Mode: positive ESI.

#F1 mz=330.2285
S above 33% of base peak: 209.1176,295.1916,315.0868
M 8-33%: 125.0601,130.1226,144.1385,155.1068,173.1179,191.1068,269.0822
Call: Ion C17H32NO5+, likely [M+NH4]+ of C17H28O5; structure open. Much of the strong signal is not assigned to this ion. Eluted at 3.8 min.

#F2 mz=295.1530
S above 33% of base peak: 249.1102 [C12H18NaO4+ (loss of C2H6O)],295.1527 [precursor]
M 8-33%: 93.0701 [C7H9+],99.0441 [C5H7O2+],125.0963 [C8H13O+],205.1204 [C11H18NaO2+ (loss of C3H6O3)],209.1175 [C12H17O3+ (loss of C2H7NaO2)]
W below 8%: 107.0856 [C8H11+],125.0599 [C7H9O2+],167.1068 [C10H15O2+]
Call: Tentative composition C14H24NaO5+. This ion alone may not settle the call. Estimated probability 0.89. Eluted at 3.7 min.

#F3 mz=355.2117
S above 33% of base peak: 83.0858 [C6H11+],97.1014 [C7H13+],111.0806 [C7H11O+],125.0963 [C8H13O+],189.1123 [C9H17O4+],355.2119 [precursor]
M 8-33%: 107.0858 [C8H11+],129.0913 [C7H13O2+],139.0755 [C8H11O2+],175.0970 [C8H15O4+]
Call: Tentative composition C19H31O6+. Estimated probability 0.88. Eluted at 3.9 min.

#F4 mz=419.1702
S above 33% of base peak: 95.0492 [C6H7O+],107.0491 [C7H7O+],125.0961 [C8H13O+],135.0804 [C9H11O+],167.0706 [C9H11O3+],369.1334 [C21H21O6+ (loss of CH6O2)],401.1606 [C22H25O7+ (loss of H2O)],401.2306
M 8-33%: 93.0701 [C7H9+],361.1995
Call: Likely syringaresinol, COc1cc(C2OCC3C(c4cc(OC)c(O)c(OC)c4)OCC23)cc(OC)c1O or a close isomer (C22H26O8, [M+H]+). Estimated probability 0.82. Eluted at 3.7 min.
Structure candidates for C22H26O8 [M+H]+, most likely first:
- syringaresinol, COc1cc(C2OCC3C(c4cc(OC)c(O)c(OC)c4)OCC23)cc(OC)c1O, p=25%
- not listed, p=75%

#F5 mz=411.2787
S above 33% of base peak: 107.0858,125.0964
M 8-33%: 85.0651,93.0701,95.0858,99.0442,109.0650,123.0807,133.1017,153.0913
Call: Low-mass fragments fit 133.1017 C10H13+, 125.0964 C8H13O+, 123.0807 C8H11O+, 109.0650 C7H9O+, 107.0858 C8H11+, 99.0442 C5H7O2+, 95.0858 C7H11+, 93.0701 C7H9+, 85.0651 C5H9O+. Candidate ion formulas, none certain: C20H43O6S+ 0.17. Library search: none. Eluted at 4.0 min.

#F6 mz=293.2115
S above 33% of base peak: 93.0700 [C7H9+],99.0442 [C5H7O2+],107.0857 [C8H11+],109.1014 [C8H13+],123.0806 [C8H11O+],125.0963 [C8H13O+],127.1119 [C8H15O+],147.1170 [C11H15+],149.0963 [C10H13O+],275.2010 [C18H27O2+ (loss of H2O)]
Call: Tentatively the lipid FA 18:4;O (C18H28O3, [M+H]+). Estimated probability 0.60. Eluted at 3.4 min.

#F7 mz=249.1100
S above 33% of base peak: 189.1277,249.1109 [precursor]
M 8-33%: 105.0699 [C8H9+],131.0857 [C10H11+],145.1015 [C11H13+],147.1171 [C11H15+],163.1121 [C11H15O+ (loss of CH3NaO3)],171.1171,191.1068 [C12H15O2+ (loss of H3NaO2)],231.1384
Call: Tentative composition C12H18NaO4+. This spectrum alone may not be enough to confirm it. Estimated probability 0.73. Eluted at 3.7 min.

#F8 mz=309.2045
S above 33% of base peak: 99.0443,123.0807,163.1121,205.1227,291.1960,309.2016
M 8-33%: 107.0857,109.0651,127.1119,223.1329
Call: Low-mass fragments fit 163.1121 C11H15O+, 127.1119 C8H15O+, 123.0807 C8H11O+, 109.0651 C7H9O+, 107.0857 C8H11+, 99.0443 C5H7O2+. Formula: undetermined. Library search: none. Eluted at 4.0 min.

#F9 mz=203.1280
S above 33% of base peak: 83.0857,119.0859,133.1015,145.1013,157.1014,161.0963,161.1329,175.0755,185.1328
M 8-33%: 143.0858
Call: Tentative composition C10H19O4+. This scan alone may not settle the call. Eluted at 3.9 min.

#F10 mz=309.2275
S above 33% of base peak: 93.0701 [C7H9+],99.0442 [C5H7O2+],107.0857 [C8H11+],109.0650 [C7H9O+],117.0912 [C6H13O2+],121.1013 [C9H13+],123.0806 [C8H11O+],125.0962 [C8H13O+],163.1121 [C11H15O+],309.2279 [precursor]
Call: Ion C15H33O6+, likely [M+H]+ of C15H32O6; structure open. This scan alone may not settle the call. Estimated probability 0.88. Eluted at 3.3 min.

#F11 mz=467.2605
S above 33% of base peak: 251.1258 [C12H20NaO4+],467.2587 [precursor]
M 8-33%: 233.1154 [C12H18NaO3+],265.1416 [C13H22NaO4+],293.1365 [C14H22NaO5+],309.1673 [C15H26NaO5+],351.1791 [C17H28NaO6+]
W below 8%: 167.0683 [C7H12NaO3+],207.0995 [C10H16NaO3+],291.1560 [C15H24NaO4+]
Call: Tentative composition C23H40NaO8+. This scan alone may not settle the call. Estimated probability 0.74. Eluted at 4.0 min.

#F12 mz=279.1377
S above 33% of base peak: 211.0757 [C14H11O2+ (loss of C5H8)],225.0915 [C15H13O2+ (loss of C4H6)],237.0915 [C16H13O2+ (loss of C3H6)],279.1376 [precursor]
M 8-33%: 107.0493 [C7H7O+],109.0650 [C7H9O+],117.0700 [C9H9+],131.0493 [C9H7O+],135.0806 [C9H11O+],199.0756 [C13H11O2+ (loss of C6H8)]
Call: Ion C19H19O2+, likely [M+H]+ of C19H18O2; structure open. Estimated probability 0.79. Eluted at 3.5 min.
Structure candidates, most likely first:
- Oc1ccc2cc1Oc1ccc(cc1)CCC=CC=CC2 as [M+H]+, p=26%
- Oc1ccc2cc1Oc1ccc(cc1)CCC=CC(O)CC2 as [M+H-H2O]+, p=4%
- not listed, p=70%

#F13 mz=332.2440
S above 33% of base peak: 99.0442 [C5H7O2+],109.1013 [C8H13+],119.0859 [C9H11+],125.0602 [C7H9O2+],151.1124 [C10H15O+],169.1233 [C10H17O2+],173.1178 [C9H17O3+],204.0889,233.1546 [C15H21O2+ (loss of C2H13NO3)],251.1648 [C15H23O3+ (loss of C2H11NO2)]
Call: Tentative composition C17H34NO5+. This scan alone may not settle the call. Estimated probability 0.78. Eluted at 3.9 min.

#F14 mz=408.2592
S above 33% of base peak: 81.0703 [C6H9+],83.0858 [C6H11+],93.0703 [C7H9+],107.0857 [C8H11+],109.0649 [C7H9O+],111.0806 [C7H11O+],125.0963 [C8H13O+],189.1123 [C9H17O4+],245.1388 [C12H21O5+],373.2242 [C19H33O7+ (loss of H2O + NH3)]
Call: Ion C19H38NO8+, likely [M+NH4]+ of C19H34O8; structure open. This scan alone may not settle the call. Estimated probability 0.89. Eluted at 3.9 min.

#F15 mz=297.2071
S above 33% of base peak: 111.0805 [C7H11O+],125.0963 [C8H13O+]
M 8-33%: 81.0702 [C6H9+],93.0701 [C7H9+],95.0858 [C7H11+],107.0856 [C8H11+],109.0650 [C7H9O+],123.0806 [C8H11O+],153.0915 [C9H13O2+],279.1569
Call: Tentative composition C17H29O4+. Estimated probability 0.77. Eluted at 4.0 min.

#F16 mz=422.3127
S above 33% of base peak: 109.1014 [C8H13+],173.1178 [C9H17O3+],229.1441 [C12H21O4+]
M 8-33%: 81.0703 [C6H9+],93.0700 [C7H9+],95.0857 [C7H11+],107.0859 [C8H11+],155.1068 [C9H15O2+],269.1749,277.2160 [C18H29O2+]
Call: Tentatively the lipid MG 18:1;O3 (C21H40O7, [M+NH4]+). Estimated probability 0.70. Eluted at 4.0 min.

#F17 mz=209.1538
S above 33% of base peak: 93.0701 [C7H9+],99.0442 [C5H7O2+],107.0857 [C8H11+],121.0650 [C8H9O+ (loss of C5H12O)],123.0806 [C8H11O+ (loss of C5H10O)],133.1013 [C10H13+ (loss of C3H8O2)],149.0600,151.1120 [C10H15O+ (loss of C3H6O)],191.1431 [C13H19O+ (loss of H2O)],209.1538 [precursor]
Call: Ion C13H21O2+, likely [M+H]+ of C13H20O2; structure open. Estimated probability 0.82. Eluted at 3.4 min.
Structure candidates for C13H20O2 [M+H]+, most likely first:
- CC(=O)C=CC12OC1(C)CCCC2(C)C, p=9%
- hydroxy-beta-ionone, CC(=O)C=CC1=C(C)CC(O)CC1(C)C, p=6%
- not listed, p=85%

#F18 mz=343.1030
S above 33% of base peak: 181.0497 [C9H9O4+]
M 8-33%: 81.0338 [C5H5O+],140.0469,325.0922 [C15H17O8+ (loss of H2O)]
W below 8%: 85.0286 [C4H5O2+],109.0286 [C6H5O2+],155.0705 [C8H11O3+],171.0654,199.0603
Call: [M+H-H2O]+ of C15H20O10; a weak lead is COc1cc(C(=O)OCC2OC(O)C(O)C(O)C2O)cc(OC)c1O or something close to it. Class: Tannins. Estimated probability 0.59. Eluted at 3.3 min.
Structure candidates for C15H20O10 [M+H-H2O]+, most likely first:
- COc1cc(C(=O)OCC2OC(O)C(O)C(O)C2O)cc(OC)c1O, p=59%
- Benzoic acid + 1O, 2MeO, O-Hex, COc1cc(C(=O)OC2OC(CO)C(O)C(O)C2O)cc(OC)c1O, p=5%
- not listed, p=36%

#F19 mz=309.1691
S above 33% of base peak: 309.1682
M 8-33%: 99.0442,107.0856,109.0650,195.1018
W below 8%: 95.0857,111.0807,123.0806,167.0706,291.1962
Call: Candidate ion formulas, none certain: C17H25O5+ 0.78. Under C17H25O5+: main product ions: 195.1018 C11H15O3+, 167.0706 C9H11O3+, 123.0806 C8H11O+, 111.0807 C7H11O+, 109.0650 C7H9O+, 107.0856 C8H11+, 99.0442 C5H7O2+, 95.0857 C7H11+. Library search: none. Eluted at 3.6 min.

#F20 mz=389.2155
S above 33% of base peak: 389.2158 [precursor]
M 8-33%: 317.1941 [C14H30NaO6+ (loss of C3H4O2)],331.2098 [C15H32NaO6+ (loss of C2H2O2)]
W below 8%: 81.0704 [C6H9+],93.0699 [C7H9+],99.0442 [C5H7O2+],109.0650 [C7H9O+],135.0805 [C9H11O+],181.0497 [C9H9O4+],273.1675 [C12H26NaO5+]
Call: Ion C17H34NaO8+, likely [M+Na]+ of C17H34O8; structure open. Estimated probability 0.86. Eluted at 3.5 min.
Structure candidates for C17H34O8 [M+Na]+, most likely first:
- CCCCOCCOCCOCCOCCOCCOCCC(=O)O, p=23%
- CC(O)COC(C)COC(C)COC(C)COC(C)COCC(=O)O (in silico), p=7%
- not listed, p=70%

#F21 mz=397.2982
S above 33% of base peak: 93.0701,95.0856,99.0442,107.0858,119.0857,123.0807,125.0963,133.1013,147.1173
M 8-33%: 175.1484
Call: Low-mass fragments fit 147.1173 C11H15+, 133.1013 C10H13+, 125.0963 C8H13O+, 123.0807 C8H11O+, 119.0857 C9H11+, 107.0858 C8H11+, 99.0442 C5H7O2+, 95.0856 C7H11+, 93.0701 C7H9+. Candidate ion formulas, none certain: C22H42N2O2P+ 0.08. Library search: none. Eluted at 3.9 min.

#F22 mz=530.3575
S above 33% of base peak: 89.0599 [C4H9O2+],103.0392 [C4H7O3+],117.0548 [C5H9O3+]
M 8-33%: 87.0443 [C4H7O2+],101.0599 [C5H9O2+],103.0755 [C5H11O2+],117.0911 [C6H13O2+],131.0708 [C6H11O3+],133.0859 [C6H13O3+],161.1179 [C8H17O3+]
Call: Tentative composition C24H52NO11+. This scan alone may not settle the call. Estimated probability 0.57. Eluted at 3.9 min.

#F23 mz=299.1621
S above 33% of base peak: 83.0858 [C6H11+],99.0442 [C5H7O2+],101.0963 [C6H13O+],199.0733 [C6H16O5P+]
M 8-33%: 98.9843 [H4O4P+],123.0802 [C8H11O+],125.0602 [C7H9O2+],125.0962 [C8H13O+],137.0962 [C9H13O+],143.0115 [C2H8O5P+]
Call: Likely Bis(2-butoxyethyl) hydrogen phosphate, CCCCOCCOP(=O)(O)OCCOCCCC or a close isomer (C12H27O6P, [M+H]+). Class: Organic phosphoric acids and derivatives. Estimated probability 0.77. Eluted at 3.6 min.
Structure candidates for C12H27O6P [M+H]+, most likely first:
- Bis(2-butoxyethyl) hydrogen phosphate, CCCCOCCOP(=O)(O)OCCOCCCC, p=41%
- not listed, p=59%

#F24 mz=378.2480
S above 33% of base peak: 83.0494 [C5H7O+],101.0600 [C5H9O2+],107.0859 [C8H11+],125.0962 [C8H13O+],343.2127 [C18H31O6+ (loss of H2O + NH3)]
M 8-33%: 93.0701 [C7H9+],95.0857 [C7H11+],99.0443 [C5H7O2+],109.0650 [C7H9O+],127.1119 [C8H15O+]
Call: Ion C18H36NO7+, likely [M+NH4]+ of C18H32O7; structure open. Estimated probability 0.81. Eluted at 3.6 min.

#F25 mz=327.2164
S above 33% of base peak: 83.0494 [C5H7O+],97.0649 [C6H9O+],107.0858 [C8H11+],119.0857 [C9H11+],123.0805 [C8H11O+],125.0962 [C8H13O+],127.1118 [C8H15O+],163.1121 [C11H15O+],165.0914 [C10H13O2+],183.1017 [C10H15O3+]
Call: Ion C18H31O5+, likely [M+H]+ of C18H30O5; structure open. Estimated probability 0.78. Eluted at 3.8 min.

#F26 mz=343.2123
S above 33% of base peak: 181.0499 [C9H9O4+]
M 8-33%: 81.0703 [C6H9+],83.0493 [C5H7O+],85.0651 [C5H9O+],95.0858 [C7H11+],99.0443 [C5H7O2+],107.0858 [C8H11+],109.0651 [C7H9O+],119.0860 [C9H11+],125.0964 [C8H13O+]
Call: Tentative composition C18H31O6+. Estimated probability 0.81. Eluted at 3.6 min.

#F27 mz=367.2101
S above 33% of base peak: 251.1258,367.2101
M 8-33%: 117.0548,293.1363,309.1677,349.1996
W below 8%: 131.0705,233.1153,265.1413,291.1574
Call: Probably not a sample metabolite as such: magnesium adduct ion, MgC16H36O5Cl+. Estimated probability 0.67. Eluted at 3.4 min.

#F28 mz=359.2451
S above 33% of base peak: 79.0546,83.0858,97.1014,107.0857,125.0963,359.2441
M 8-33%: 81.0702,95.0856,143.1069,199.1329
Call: Low-mass fragments fit 143.1069 C8H15O2+, 125.0963 C8H13O+, 107.0857 C8H11+, 97.1014 C7H13+, 95.0856 C7H11+, 83.0858 C6H11+, 81.0702 C6H9+, 79.0546 C6H7+. Candidate ion formulas, none certain: C19H35O6+ 0.36. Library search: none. Eluted at 4.0 min.

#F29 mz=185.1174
S above 33% of base peak: 83.0859 [C6H11+],93.0702 [C7H9+ (loss of C3H8O3)],107.0859 [C8H11+ (loss of C2H6O3)],111.0804 [C7H11O+ (loss of C3H6O2)],125.0599 [C7H9O2+ (loss of C3H8O)],125.0961 [C8H13O+ (loss of C2H4O2)],143.0859,153.0549,154.0626,157.1014
Call: Ion formula C10H17O3+; adduct and structure open. May be an in-source fragment. Estimated probability 0.99. Eluted at 3.9 min.

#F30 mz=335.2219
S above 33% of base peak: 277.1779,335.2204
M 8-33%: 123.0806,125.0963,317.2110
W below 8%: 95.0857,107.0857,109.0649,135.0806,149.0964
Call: Ion formula C20H31O4+; adduct and structure open. This scan alone may not settle the call. Eluted at 3.9 min.

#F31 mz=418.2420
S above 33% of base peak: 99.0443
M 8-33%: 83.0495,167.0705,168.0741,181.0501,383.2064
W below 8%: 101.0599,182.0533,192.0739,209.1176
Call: Low-mass fragments fit 101.0599 C5H9O2+, 99.0443 C5H7O2+, 83.0495 C5H7O+. Formula: undetermined. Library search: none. Eluted at 3.9 min.

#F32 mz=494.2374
S above 33% of base peak: 237.0914 [C16H13O2+],279.1383,297.1489 [C19H21O3+]
M 8-33%: 99.0806 [C6H11O+],211.0755 [C14H11O2+],223.0757 [C15H11O2+],251.1072 [C17H15O2+],261.1281 [C19H17O+]
W below 8%: 199.0757 [C13H11O2+],213.0912 [C14H13O2+]
Call: [M+NH4]+ of C25H32O9; a weak lead is OCC1OC(OC2CCc3ccc(O)c(c3)-c3cc(ccc3O)CCC(O)C2)C(O)C(O)C1O or something close to it. Estimated probability 0.51. Eluted at 3.3 min.
Structure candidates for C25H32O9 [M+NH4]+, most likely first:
- OCC1OC(OC2CCc3ccc(O)c(c3)-c3cc(ccc3O)CCC(O)C2)C(O)C(O)C1O, p=26%
- not listed, p=74%

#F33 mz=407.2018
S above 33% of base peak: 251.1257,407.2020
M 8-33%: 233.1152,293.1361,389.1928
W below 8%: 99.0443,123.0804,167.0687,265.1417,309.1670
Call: Formula: undetermined. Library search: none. Eluted at 3.6 min.

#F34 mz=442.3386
S above 33% of base peak: 117.0912 [C6H13O2+],175.1332 [C9H19O3+]
M 8-33%: 115.0756 [C6H11O2+],233.1751 [C12H25O4+],425.3119 [C21H45O8+ (loss of NH3)]
W below 8%: 97.0652,99.0806 [C6H11O+],101.0964,251.1861 [C12H27O5+]
Call: Likely PPG (7), CC(O)COC(C)COC(C)COC(C)COC(C)COC(C)COC(C)CO (C21H44O8, [M+NH4]+). Class: Organooxygen compounds. Estimated probability 0.76. Eluted at 4.0 min.
Structure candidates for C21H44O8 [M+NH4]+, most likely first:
- PPG (7), CC(O)COC(C)COC(C)COC(C)COC(C)COC(C)COC(C)CO, p=76%
- CC(O)COCC(C)OCC(C)OCC(C)OCC(C)OCC(C)OCC(C)O, p=4%
- not listed, p=20%

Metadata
Species named by the depositors: Homo sapiens
Instrument: Q Exactive
Material: surface swab
Setting: house
Extract: ethanol
Study: Homechem LCMS data
